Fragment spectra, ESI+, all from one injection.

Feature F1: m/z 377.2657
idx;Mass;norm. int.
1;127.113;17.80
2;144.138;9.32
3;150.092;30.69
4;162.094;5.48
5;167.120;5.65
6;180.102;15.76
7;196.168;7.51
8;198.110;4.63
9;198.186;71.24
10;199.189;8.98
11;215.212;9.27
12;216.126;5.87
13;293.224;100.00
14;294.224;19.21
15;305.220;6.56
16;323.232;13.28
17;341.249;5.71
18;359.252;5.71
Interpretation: Ranked ion formulas (unconfirmed): C18H37N2O6+ 0.61. Top candidate: [M+H]+ of C18H36N2O6. Assuming C18H37N2O6+: fragments: 293.224 C17H29N2O2+, 198.186 C12H24NO+, 150.092 C9H12NO+, 127.113 C8H15O+. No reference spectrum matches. Retention 4.0 min.

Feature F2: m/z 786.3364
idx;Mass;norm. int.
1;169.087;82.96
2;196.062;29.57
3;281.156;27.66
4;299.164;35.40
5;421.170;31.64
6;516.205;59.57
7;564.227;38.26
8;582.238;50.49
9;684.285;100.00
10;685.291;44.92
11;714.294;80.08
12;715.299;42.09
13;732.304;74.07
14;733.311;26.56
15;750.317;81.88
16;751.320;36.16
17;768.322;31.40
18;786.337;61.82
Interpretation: Precursor loses 2 H2O to 750.317. Formula: undetermined. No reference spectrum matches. Retention 4.1 min.

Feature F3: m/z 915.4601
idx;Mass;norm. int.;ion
1;115.076;14.39;C6H11O2+
2;127.040;16.81;C6H7O3+
3;145.050;45.56;C6H9O4+
4;163.061;22.03;C6H11O5+
5;281.226;20.70;
6;299.238;57.37;C21H31O+
7;317.249;35.40;C21H33O2+
8;395.296;32.64;C27H39O2+
9;413.307;51.32;C27H41O3+
10;431.317;100.00;C27H43O4+
11;432.320;21.85;
12;593.369;67.04;C33H53O9+
13;594.373;21.72;
14;719.400;17.90;
15;737.411;50.83;C39H61O13+
16;738.416;21.90;
17;755.422;92.38;C39H63O14+
18;756.425;33.06;
Interpretation: C45H71O19+; most likely C45H70O19 as [M+H]+. No structure assigned. (p = 0.84). Retention 4.1 min.

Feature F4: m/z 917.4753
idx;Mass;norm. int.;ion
1;127.040;18.21;C6H7O3+
2;145.050;41.43;C6H9O4+
3;163.061;24.54;C6H11O5+
4;281.227;22.96;C21H29+
5;299.238;63.04;C21H31O+
6;317.249;36.35;C21H33O2+
7;395.295;35.60;C27H39O2+
8;413.305;56.79;C27H41O3+
9;431.316;100.00;C27H43O4+
10;432.321;32.71;
11;593.369;67.38;C33H53O9+
12;594.372;23.66;
13;719.398;16.82;
14;737.411;51.12;C39H61O13+
15;738.415;23.88;
16;755.421;70.75;
17;756.425;31.01;
18;917.474;61.82;precursor
Interpretation: C45H73O19+; most likely C45H72O19 as [M+H]+. No structure assigned. (p = 0.74). Retention 4.1 min.

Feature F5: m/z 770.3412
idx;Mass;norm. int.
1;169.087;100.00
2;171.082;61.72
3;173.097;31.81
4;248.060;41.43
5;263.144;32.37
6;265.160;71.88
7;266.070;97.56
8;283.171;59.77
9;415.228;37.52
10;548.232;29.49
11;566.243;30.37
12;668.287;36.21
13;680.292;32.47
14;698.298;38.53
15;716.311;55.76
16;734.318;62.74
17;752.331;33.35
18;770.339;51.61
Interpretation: Precursor loses 3 H2O to 716.311. Formula: undetermined. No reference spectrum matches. Retention 4.1 min.

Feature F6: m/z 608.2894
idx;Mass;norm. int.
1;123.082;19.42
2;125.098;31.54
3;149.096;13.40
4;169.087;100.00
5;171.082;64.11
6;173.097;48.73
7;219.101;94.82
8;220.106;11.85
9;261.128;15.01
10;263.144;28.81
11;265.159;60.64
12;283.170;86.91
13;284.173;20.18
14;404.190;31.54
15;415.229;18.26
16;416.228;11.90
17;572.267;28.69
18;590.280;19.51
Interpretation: Precursor loses H2O to 590.280. Low-mass fragments fit 123.082 C8H11O+. Formula: undetermined. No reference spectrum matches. Retention 4.2 min.

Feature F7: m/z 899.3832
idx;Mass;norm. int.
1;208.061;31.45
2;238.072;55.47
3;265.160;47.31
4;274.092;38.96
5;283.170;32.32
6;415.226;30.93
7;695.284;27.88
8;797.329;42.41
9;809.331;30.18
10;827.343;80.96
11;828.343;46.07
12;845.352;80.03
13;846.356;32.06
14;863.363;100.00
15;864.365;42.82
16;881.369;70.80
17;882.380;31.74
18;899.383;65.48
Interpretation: Precursor loses 2 H2O to 863.363, 3 H2O to 845.352. Formula: undetermined. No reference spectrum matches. Retention 4.2 min.

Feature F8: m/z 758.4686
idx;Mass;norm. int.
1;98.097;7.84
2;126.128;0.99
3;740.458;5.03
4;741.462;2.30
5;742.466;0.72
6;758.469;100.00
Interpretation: Low-mass fragments fit 126.128 C8H16N+, 98.097 C6H12N+. Formula: undetermined. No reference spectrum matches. Retention 4.2 min.

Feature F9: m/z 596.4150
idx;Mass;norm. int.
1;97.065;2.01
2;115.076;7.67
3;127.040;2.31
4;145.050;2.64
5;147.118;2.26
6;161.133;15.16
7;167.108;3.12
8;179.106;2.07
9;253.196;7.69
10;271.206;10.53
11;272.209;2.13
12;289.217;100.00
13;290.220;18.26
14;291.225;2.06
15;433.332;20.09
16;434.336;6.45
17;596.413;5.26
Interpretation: Low-mass fragments fit 161.133 C12H17+, 115.076 C6H11O2+. Formula: undetermined. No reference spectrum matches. Retention 4.3 min.

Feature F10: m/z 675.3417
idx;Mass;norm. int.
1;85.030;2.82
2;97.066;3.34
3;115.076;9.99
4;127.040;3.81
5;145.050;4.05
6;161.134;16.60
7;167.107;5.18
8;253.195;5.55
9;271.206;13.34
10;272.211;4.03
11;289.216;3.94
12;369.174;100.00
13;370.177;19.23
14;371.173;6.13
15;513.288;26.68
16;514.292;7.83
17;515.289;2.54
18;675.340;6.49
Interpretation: Precursor loses C6H10O5 to 513.288. Low-mass fragments fit 161.134 C12H17+, 115.076 C6H11O2+. Formula: undetermined. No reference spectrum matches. Retention 4.3 min.

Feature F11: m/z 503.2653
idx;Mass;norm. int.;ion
1;107.085;4.35;C8H11+
2;123.081;31.25;C8H11O+
3;125.060;7.50;C7H9O2+
4;125.097;28.37;C8H13O+
5;151.076;9.22;C9H11O2+
6;169.087;100.00;C9H13O3+
7;170.090;13.61;
8;199.112;3.81;
9;211.113;7.79;C15H15O+
10;251.144;6.85;C18H19O+
11;255.103;4.67;C16H15O3+
12;295.131;4.59;
13;299.163;8.41;
14;315.160;3.98;
15;317.176;21.42;C19H25O4+
16;449.230;7.70;
17;450.234;5.38;
18;467.248;11.12;C28H35O6+ (2 H2O lost)
Interpretation: C28H39O8+; most likely C28H38O8 as [M+H]+. No structure assigned. (p = 0.85). Retention 4.4 min.
Candidates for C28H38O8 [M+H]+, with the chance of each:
- 4beta-Hydroxywithanolide E, CC1=C(C)C(=O)OC(C(C)(O)C2(O)CCC3(O)C4CC5OC56C(O)C=CC(=O)C6(C)C4CCC32C)C1, p=17%
- CC1=C(C)C(=O)OC(C(C)(O)C2(O)CC=C3C4CC(O)C5(O)C(O)C=CC(=O)C5(C)C4CCC32C)C1, p=14%
- Withaperuvin F, CC1=C(C)C(=O)OC(C(C)(O)C2(O)CC=C3C4CC5OC6CC(=O)C(C)(C4CCC32C)C5(O)C6O)C1, p=8%
- not listed, p=61%

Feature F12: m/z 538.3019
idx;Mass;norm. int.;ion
1;123.081;20.84;C8H11O+
2;125.097;16.36;C8H13O+
3;151.075;4.99;
4;169.087;100.00;C9H13O3+
5;170.092;10.33;
6;281.157;6.67;
7;282.156;4.86;C11H24NO7+
8;299.165;10.33;C19H23O3+
9;317.171;16.49;
10;331.133;6.37;
11;335.184;5.51;
12;349.150;7.70;C15H25O9+
13;350.153;5.34;
14;367.155;30.91;
15;368.159;7.88;
16;431.223;6.37;
17;449.232;7.23;
18;467.244;5.77;C28H35O6+ (H9NO3 lost)
Interpretation: C28H44NO9+; most likely C28H40O9 as [M+NH4]+. No structure assigned. Class: Steroids and steroid derivatives. (p = 0.85). Retention 4.4 min.
Candidates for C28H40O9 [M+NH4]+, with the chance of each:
- Phyperunolide E, CC1=C(C)C(=O)OC(C(C)(O)C2(O)CCC3(O)C4CC5OC56C(O)C(O)CC(=O)C6(C)C4CCC32C)C1, p=23%
- Coagulin H, CC1=C(C)C(=O)OC(C(C)(O)C2(O)CC(O)C3(O)C4CC(O)C5(O)CC=CC(=O)C5(C)C4CCC32C)C1, p=6%
- not listed, p=71%

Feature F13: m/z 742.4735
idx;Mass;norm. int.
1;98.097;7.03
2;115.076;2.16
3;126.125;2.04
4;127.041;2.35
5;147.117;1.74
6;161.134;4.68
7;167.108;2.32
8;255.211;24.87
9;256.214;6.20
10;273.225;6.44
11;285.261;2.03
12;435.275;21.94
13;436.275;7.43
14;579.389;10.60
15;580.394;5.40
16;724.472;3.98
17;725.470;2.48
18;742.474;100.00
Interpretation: Low-mass fragments fit 115.076 C6H11O2+, 98.097 C6H12N+. Formula: undetermined. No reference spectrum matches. Retention 4.5 min.

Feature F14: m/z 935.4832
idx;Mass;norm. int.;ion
1;85.030;11.60;C4H5O2+
2;91.040;15.27;C3H7O3+
3;127.039;15.15;C6H7O3+
4;145.050;47.68;C6H9O4+
5;163.061;64.84;C6H11O5+
6;271.206;28.76;C19H27O+
7;289.217;56.05;C19H29O2+
8;290.221;11.72;
9;413.305;20.04;C27H41O3+
10;431.317;83.89;C27H43O4+
11;432.320;24.37;
12;449.327;100.00;C27H45O5+
13;450.331;33.57;
14;593.369;33.47;C33H53O9+
15;594.371;12.37;
16;611.379;49.66;
17;612.382;18.03;
18;773.431;13.49;
Interpretation: C45H75O20+; most likely C45H74O20 as [M+H]+. No structure assigned. (p = 0.77). Retention 4.5 min.

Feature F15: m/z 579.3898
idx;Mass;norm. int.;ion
1;115.077;6.37;C6H11O2+
2;145.050;2.63;
3;147.117;3.97;
4;159.117;2.31;
5;161.133;23.11;C12H17+
6;162.136;2.45;
7;167.107;2.84;
8;255.212;20.67;C19H27+
9;256.215;4.05;
10;273.222;100.00;C19H29O+
11;274.225;24.69;
12;275.227;2.00;
13;285.258;2.06;
14;417.337;18.66;C27H45O3+
15;418.341;6.08;
16;579.390;5.81;precursor
Interpretation: [M+H]+ of C33H54O8; probably Timosaponin a1, CC1CCC2(OC1)OC1CC3C4CCC5CC(OC6OC(CO)C(O)C(O)C6O)CCC5(C)C4CCC3(C)C1C2C or a near isomer. (p = 0.72). Retention 4.6 min.
Candidates, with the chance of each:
- Timosaponin a1, CC1CCC2(OC1)OC1CC3C4CCC5CC(OC6OC(CO)C(O)C(O)C6O)CCC5(C)C4CCC3(C)C1C2C as [M+H]+, p=12%
- Asparagoside B, CC(CCC1(O)OC2CC3C4CCC5CC(O)CCC5(C)C4CCC3(C)C2C1C)COC1OC(CO)C(O)C(O)C1O as [M+H-H2O]+, p=7%
- not listed, p=81%

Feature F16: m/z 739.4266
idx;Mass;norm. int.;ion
1;127.039;1.98;C6H7O3+
2;139.113;2.19;C9H15O+
3;145.050;3.95;C6H9O4+
4;163.112;2.43;C11H15O+
5;167.107;6.97;C10H15O2+
6;181.122;3.98;
7;215.180;11.39;C16H23+
8;233.190;1.90;
9;253.196;2.58;C19H25+
10;255.213;3.47;C19H27+
11;271.206;2.06;C19H27O+
12;397.309;5.07;
13;415.322;2.59;C27H43O3+
14;435.276;2.49;C25H39O6+
15;577.373;3.38;
16;579.387;1.97;
17;721.411;2.68;
18;739.427;100.00;precursor
Interpretation: Best ion formula, uncertain: C39H63O13+. (p = 0.67). Retention 4.6 min.
Candidates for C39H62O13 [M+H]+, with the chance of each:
- Melongoside F, CC1CCC2(OC1)OC1CC3C4CC=C5CC(OC6OC(CO)C(O)C(O)C6OC6OC(CO)C(O)C(O)C6O)CCC5(C)C4CCC3(C)C1C2C, p=6%
- CC1=C(CCC(C)COC2OC(CO)C(O)C(O)C2O)OC2CC3C4CC=C5CC(OC6OC(CO)C(O)C(O)C6O)CCC5(C)C4CCC3(C)C12, p=4%
- not listed, p=90%

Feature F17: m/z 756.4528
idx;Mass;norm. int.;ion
1;215.180;2.82;
2;397.312;5.60;C27H41O2+
3;414.337;100.00;C27H44NO2+
4;415.340;32.13;
5;416.346;6.28;
6;756.452;14.81;precursor
Interpretation: C39H66NO13+; most likely C39H65NO13 as [M+H]+. No structure assigned. (p = 0.85). Retention 4.7 min.

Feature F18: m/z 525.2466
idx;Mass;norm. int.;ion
1;123.083;0.61;
2;169.087;0.68;C9H13O3+
3;191.068;1.60;C9H12NaO3+
4;193.083;1.28;
5;271.107;0.78;
6;507.236;14.03;C28H36NaO7+ (H2O lost)
7;508.240;5.40;
8;509.242;0.57;
9;525.246;100.00;precursor
Interpretation: Best ion formula, uncertain: C28H38NaO8+. (p = 0.86). Retention 4.8 min.

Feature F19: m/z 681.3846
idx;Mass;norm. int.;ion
1;123.082;12.98;C8H11O+
2;143.070;17.04;C7H11O3+
3;151.076;10.80;C9H11O2+
4;159.116;11.60;
5;169.088;100.00;C9H13O3+
6;170.090;10.66;
7;187.097;14.21;C9H15O4+
8;253.196;35.33;C19H25+
9;254.199;10.66;
10;255.211;56.01;C19H27+
11;271.208;10.59;C19H27O+
12;273.224;10.66;C19H29O+
13;300.167;10.52;
14;405.276;13.34;
15;423.292;51.76;C28H39O3+
16;424.293;19.07;
17;441.300;23.43;
18;525.244;13.34;
Interpretation: C36H57O12+; most likely C36H56O12 as [M+H]+. No structure assigned. (p = 0.85). Retention 4.8 min.
Candidates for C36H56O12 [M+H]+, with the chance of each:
- CC(=O)OC1CC(OC2OC(CO)C(O)C(O)C2O)CC2=CCC3C4CCC(C(C)(O)C(O)CC5COC(=O)C5C)C4(C)CCC3C21C (in silico), p=14%
- not listed, p=86%

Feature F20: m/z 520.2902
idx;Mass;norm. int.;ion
1;109.064;4.75;
2;123.081;27.08;C8H11O+
3;125.058;5.59;
4;125.096;18.92;C8H13O+
5;126.102;3.11;
6;151.076;4.47;C9H11O2+
7;169.086;100.00;C9H13O3+
8;170.091;11.14;
9;189.093;6.19;C12H13O2+
10;255.216;3.23;
11;263.141;3.43;
12;281.155;10.98;C19H21O2+
13;299.161;4.63;
14;317.175;3.79;
15;431.224;3.43;
16;507.238;14.86;
Interpretation: Best ion formula, uncertain: C28H42NO8+. Class: Steroids and steroid derivatives. (p = 0.78). Retention 4.8 min.

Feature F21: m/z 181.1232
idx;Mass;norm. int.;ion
1;79.056;20.42;
2;91.056;33.47;
3;93.071;53.71;C7H9+ (C4H8O2 lost)
4;95.087;25.27;
5;105.071;47.75;C8H9+ (C3H8O2 lost)
6;107.087;89.01;C8H11+ (C3H6O2 lost)
7;108.093;8.68;
8;111.045;10.57;C6H7O2+ (C5H10 lost)
9;119.086;33.59;C9H11+ (C2H6O2 lost)
10;121.065;25.10;C8H9O+ (C3H8O lost)
11;121.101;60.25;C9H13+ (C2H4O2 lost)
12;130.078;13.46;C10H10+•
13;135.118;100.00;C10H15+ (CH2O2 lost)
14;139.077;13.16;C8H11O2+ (C3H6 lost)
15;145.103;35.25;C11H13+ (2 H2O lost)
16;146.107;9.39;
17;163.113;44.92;C11H15O+ (H2O lost)
18;181.121;32.81;precursor
Interpretation: Likely Dihydroactinidiolide, CC1(C)CCCC2(C)OC(=O)C=C12 (C11H16O2, [M+H]+). (p = 0.80). Retention 5.2 min.
Candidates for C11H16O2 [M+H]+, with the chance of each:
- Dihydroactinidiolide, CC1(C)CCCC2(C)OC(=O)C=C12, p=80%
- not listed, p=20%

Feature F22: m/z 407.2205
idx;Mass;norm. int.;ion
1;215.105;100.00;C12H16NaO2+
2;216.110;16.82;
3;233.116;18.30;C12H18NaO3+
4;234.122;5.31;
5;285.107;4.74;
Interpretation: [2M+Na]+ of C12H16O2; best candidate, uncertain: Senkyunolide A, CCCCC1OC(=O)C2=C1CCC=C2. This ion alone may not settle the call. (p = 0.52). Retention 5.9 min.

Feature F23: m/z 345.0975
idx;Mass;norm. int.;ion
1;259.062;5.55;C14H11O5+ (C4H6O2 lost)
2;287.056;15.95;C15H11O6+ (C3H6O lost)
3;288.061;2.85;
4;301.071;5.50;
5;302.078;4.91;
6;315.051;18.84;C16H11O7+ (C2H6 lost)
7;316.055;4.14;
8;329.066;16.98;C17H13O7+ (CH4 lost)
9;330.074;100.00;C17H14O7+•
10;331.077;16.10;
11;332.079;2.02;
12;345.098;31.57;precursor
Interpretation: [M+H]+ of C18H16O7; best candidate, uncertain: Pachypodol, COc1cc(O)c2c(=O)c(OC)c(-c3ccc(O)c(OC)c3)oc2c1. Class: Flavonoids. (p = 0.50). Retention 6.1 min.
Candidates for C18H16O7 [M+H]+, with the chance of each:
- Pachypodol, COc1cc(O)c2c(=O)c(OC)c(-c3ccc(O)c(OC)c3)oc2c1, p=50%
- Ayanin, COc1cc(O)c2c(=O)c(OC)c(-c3ccc(OC)c(O)c3)oc2c1, p=11%
- not listed, p=39%

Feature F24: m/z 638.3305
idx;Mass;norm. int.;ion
1;122.061;10.06;C7H8NO+
2;140.070;9.14;
3;152.071;21.52;C8H10NO2+
4;170.082;6.46;C8H12NO3+
5;188.092;53.03;C8H14NO4+
6;189.097;5.57;
7;206.104;11.97;C8H16NO5+
8;220.038;7.51;C7H11NO5P+
9;294.074;8.47;C10H17NO7P+
10;335.259;100.00;C21H35O3+
11;336.262;21.31;
12;536.278;12.51;
13;537.285;4.00;C25H46O10P+
14;554.288;41.48;
15;555.293;14.01;
16;584.302;7.76;C29H47NO9P+ (3 H2O lost)
17;602.308;10.55;
18;603.309;3.75;
Interpretation: [M+H]+ of C29H52NO12P; a weak lead is Hexosyl LPE 18:3, CCC=CCC=CCC=CCCCCCCCC(=O)OC(CO)COP(=O)(O)OCCNC1OC(CO)C(O)C(O)C1O or something close to it. Class: Glycerophospholipids. (p = 0.57). Retention 6.3 min.
Candidates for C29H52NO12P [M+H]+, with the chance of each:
- Hexosyl LPE 18:3, CCC=CCC=CCC=CCCCCCCCC(=O)OC(CO)COP(=O)(O)OCCNC1OC(CO)C(O)C(O)C1O, p=19%
- CCC=CCC=CCC=CCCCCCCCC(=O)OCC(O)COP(=O)(O)OCCNCC1(O)OCC(O)C(O)C1O (in silico), p=7%
- CCC=CCC=CCC=CCCCCCCCC(=O)OC(CO)COP(=O)(O)OCCNCC1(O)OCC(O)C(O)C1O (in silico), p=4%
- not listed, p=70%

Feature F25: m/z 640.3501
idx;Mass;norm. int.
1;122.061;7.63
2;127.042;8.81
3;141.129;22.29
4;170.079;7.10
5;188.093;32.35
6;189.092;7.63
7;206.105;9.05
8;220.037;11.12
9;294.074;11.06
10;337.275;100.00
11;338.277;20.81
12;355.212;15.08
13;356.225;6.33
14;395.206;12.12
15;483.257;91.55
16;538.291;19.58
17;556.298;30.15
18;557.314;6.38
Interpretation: Best ion formula, uncertain: C29H55NO12P+. A better scan would help confirm this. Retention 6.6 min.

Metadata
Source given for the study: food metagenome
Acquired on: maXis
Sample metadata: food source: plant; extract: ethanol-water (19:1); method: C18 reverse phase, positive ESI, maXis Impact HD; material: Physalis dried
Project: GFOP - Food - Italy - Italy plate2
